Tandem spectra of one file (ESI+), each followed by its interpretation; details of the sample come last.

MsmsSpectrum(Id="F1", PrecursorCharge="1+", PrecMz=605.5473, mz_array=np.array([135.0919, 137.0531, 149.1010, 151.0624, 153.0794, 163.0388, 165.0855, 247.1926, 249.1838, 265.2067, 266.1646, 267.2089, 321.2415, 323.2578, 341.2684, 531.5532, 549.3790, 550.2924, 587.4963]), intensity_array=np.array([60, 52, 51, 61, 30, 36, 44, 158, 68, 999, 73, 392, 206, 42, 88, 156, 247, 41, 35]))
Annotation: Ion formula C39H73O4+; adduct and structure open. This scan alone may not settle the call. Elutes at 36.0 min.

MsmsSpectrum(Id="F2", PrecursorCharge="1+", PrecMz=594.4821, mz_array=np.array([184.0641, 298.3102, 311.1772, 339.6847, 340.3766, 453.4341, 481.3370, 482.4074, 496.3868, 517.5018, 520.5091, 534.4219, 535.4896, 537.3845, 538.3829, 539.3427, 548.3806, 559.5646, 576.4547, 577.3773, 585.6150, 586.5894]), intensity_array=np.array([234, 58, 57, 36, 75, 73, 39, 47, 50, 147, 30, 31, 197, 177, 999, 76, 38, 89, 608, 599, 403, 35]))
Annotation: Ion formula C32H69NO6P+; adduct and structure open. This scan alone may not settle the call. Elutes at 36.1 min.

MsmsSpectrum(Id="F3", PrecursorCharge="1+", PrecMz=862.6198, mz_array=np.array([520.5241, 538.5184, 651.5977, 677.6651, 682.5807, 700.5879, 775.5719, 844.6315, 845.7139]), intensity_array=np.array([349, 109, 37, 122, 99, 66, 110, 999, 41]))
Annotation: Best ion formula, uncertain: C46H88NO13+. This scan alone may not settle the call. Much of the strong signal is not assigned to this ion. Elutes at 36.1 min.

MsmsSpectrum(Id="F4", PrecursorCharge="1+", PrecMz=882.5984, mz_array=np.array([184.0000, 282.9756, 570.3832, 578.1098, 599.6207, 600.6315, 621.5953, 622.5056, 627.5573, 664.6055, 683.6447, 697.4128, 699.5729, 741.6997, 795.6965, 822.5874, 823.6429, 864.6728, 865.6592]), intensity_array=np.array([999, 79, 48, 37, 38, 56, 77, 426, 34, 50, 35, 47, 39, 32, 77, 32, 35, 254, 34]), annotation=["C3H7NO6P+", "", "", "", "", "", "C44H77O+", "", "", "", "", "", "", "", "", "", "", "", ""])
Annotation: Tentatively the lipid PC 44:10 (C52H84NO8P, [M+H]+). This scan alone may not settle the call. (p = 0.66). Elutes at 36.2 min.

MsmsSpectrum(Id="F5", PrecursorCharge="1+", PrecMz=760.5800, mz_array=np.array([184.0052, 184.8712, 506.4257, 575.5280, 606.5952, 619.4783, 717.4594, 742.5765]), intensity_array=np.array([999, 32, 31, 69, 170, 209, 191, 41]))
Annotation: Best ion formula, uncertain: C42H83NO8P+. This scan alone may not settle the call. Much of the strong signal is not assigned to this ion. Elutes at 36.4 min.

MsmsSpectrum(Id="F6", PrecursorCharge="1+", PrecMz=792.5700, mz_array=np.array([183.9996, 184.9791, 401.2314, 605.5560, 606.6004, 607.5925, 623.5327, 651.5502, 733.4921, 774.6219]), intensity_array=np.array([330, 34, 32, 148, 200, 999, 31, 340, 97, 70]), annotation=["C3H7NO6P+", "", "", "", "", "", "", "C40H75O6+", "", ""])
Annotation: Best ion formula, uncertain: C42H83NO10P+. (p = 0.55). Elutes at 36.5 min.

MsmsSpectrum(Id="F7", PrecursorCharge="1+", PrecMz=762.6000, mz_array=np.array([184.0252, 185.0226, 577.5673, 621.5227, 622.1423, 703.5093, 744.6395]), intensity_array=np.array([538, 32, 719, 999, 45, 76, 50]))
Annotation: Best ion formula, uncertain: C42H85NO8P+. This scan alone may not settle the call. Elutes at 36.5 min.

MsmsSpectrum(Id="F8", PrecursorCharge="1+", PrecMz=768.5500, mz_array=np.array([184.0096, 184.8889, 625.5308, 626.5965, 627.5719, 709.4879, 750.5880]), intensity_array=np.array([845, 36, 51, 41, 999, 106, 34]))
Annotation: Best ion formula, uncertain: C43H79NO8P+. Elutes at 36.5 min.

MsmsSpectrum(Id="F9", PrecursorCharge="1+", PrecMz=353.2452, mz_array=np.array([115.0245, 119.0482, 150.8403, 167.8683, 178.1897, 241.1207, 251.2342, 259.0543, 277.0081, 297.1836, 304.8236, 350.1943]), intensity_array=np.array([51, 182, 56, 63, 61, 249, 70, 77, 63, 999, 71, 69]), annotation=["", "C8H7O+", "", "", "", "C16H17O2+", "", "", "", "C20H25O2+", "", ""])
Annotation: Best ion formula, uncertain: C24H33O2+. This scan alone may not settle the call. (p = 0.83). Elutes at 36.5 min.

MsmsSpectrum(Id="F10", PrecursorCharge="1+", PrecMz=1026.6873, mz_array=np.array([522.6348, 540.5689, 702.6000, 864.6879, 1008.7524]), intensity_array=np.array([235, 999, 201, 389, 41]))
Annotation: Best ion formula, uncertain: C52H100NO18+. This scan alone may not settle the call. Much of the strong signal is not assigned to this ion. Elutes at 37.2 min.

MsmsSpectrum(Id="F11", PrecursorCharge="1+", PrecMz=679.4445, mz_array=np.array([184.0724, 399.1335, 455.1956, 511.2583, 567.3204]), intensity_array=np.array([210, 116, 480, 999, 176]), annotation=["", "C22H24O5P+", "C26H32O5P+", "C30H40O5P+", "C34H48O5P+"])
Annotation: C42H64O5P+; most likely C42H63O5P as [M+H]+. No structure assigned. Likely class: Organic phosphoric acids and derivatives. (p = 0.80). Elutes at 37.2 min.

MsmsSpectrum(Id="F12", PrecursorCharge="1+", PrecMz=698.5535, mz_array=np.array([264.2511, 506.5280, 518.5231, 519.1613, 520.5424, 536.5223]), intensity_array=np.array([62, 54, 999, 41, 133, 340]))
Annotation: Reads as inorganic or metal-containing ion. (p = 0.80). Elutes at 37.3 min.

MsmsSpectrum(Id="F13", PrecursorCharge="1+", PrecMz=729.5862, mz_array=np.array([184.0117, 588.5350, 669.4836, 670.4854, 711.5994]), intensity_array=np.array([999, 101, 35, 244, 142]), annotation=["", "C38H70NO3+", "", "", ""])
Annotation: C41H82N2O6P+; most likely C41H81N2O6P as [M+H]+. No structure assigned. This scan alone may not settle the call. (p = 0.80). Elutes at 37.7 min.

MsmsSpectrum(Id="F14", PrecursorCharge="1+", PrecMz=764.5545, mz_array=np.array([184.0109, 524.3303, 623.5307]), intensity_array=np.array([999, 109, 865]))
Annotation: Best ion formula, uncertain: C44H79NO7P+. Much of the strong signal is not assigned to this ion. Elutes at 37.8 min.

MsmsSpectrum(Id="F15", PrecursorCharge="1+", PrecMz=864.6343, mz_array=np.array([522.5510, 540.5444, 541.1815, 702.5993, 733.5970]), intensity_array=np.array([93, 999, 46, 123, 112]), annotation=["", "", "", "C44H80NO5+", "C45H81O7+"])
Annotation: C46H90NO13+; most likely C46H89NO13 as [M+H]+. No structure assigned. This scan alone may not settle the call. (p = 0.92). Elutes at 38.4 min.

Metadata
Organism or sample type: Homo sapiens
Acquired on: LTQ Orbitrap Velos
Preparation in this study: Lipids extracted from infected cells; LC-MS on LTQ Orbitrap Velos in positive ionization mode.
Sample: method: lipidomics, positive ionization, LTQ Orbitrap Velos; material: cells; dose: MOI 5; treatment: icSARS-CoV infection; time: 48 h post-infection; strain: 2B4
Dataset: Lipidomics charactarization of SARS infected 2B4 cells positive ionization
